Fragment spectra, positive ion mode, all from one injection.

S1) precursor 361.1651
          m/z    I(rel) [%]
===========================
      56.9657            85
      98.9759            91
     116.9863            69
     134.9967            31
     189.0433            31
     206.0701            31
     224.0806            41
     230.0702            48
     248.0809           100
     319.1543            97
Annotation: Probably not a sample metabolite as such: calcium adduct ion, CaC14H29N2O6+. CE 27.5.

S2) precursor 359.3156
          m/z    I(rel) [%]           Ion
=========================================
      57.0708           100       C4H9+
      67.0551            35       C5H7+
      71.0865            83      C5H11+
      81.0706            53       C6H9+
      83.0863            25      C6H11+
      85.1019            44      C6H13+
      95.0861            64      C7H11+
      97.1015            27      C7H13+
     109.1016            39      C8H13+
     341.3057            69 C21H41O3+ loss of H2O
Annotation: Likely the lipid MG 18:0 (C21H42O4, [M+H]+). CE 27.5.

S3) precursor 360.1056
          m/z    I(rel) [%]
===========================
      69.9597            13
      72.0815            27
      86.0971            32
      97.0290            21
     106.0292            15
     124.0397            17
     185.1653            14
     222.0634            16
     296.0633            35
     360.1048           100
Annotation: Low-mass fragments fit 124.0397 C6H6NO2+, 97.0290 C5H5O2+, 86.0971 C5H12N+. CE 27.5.

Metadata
Study organism: Perilla frutescens
Mass spectrometer: Q Exactive
Study: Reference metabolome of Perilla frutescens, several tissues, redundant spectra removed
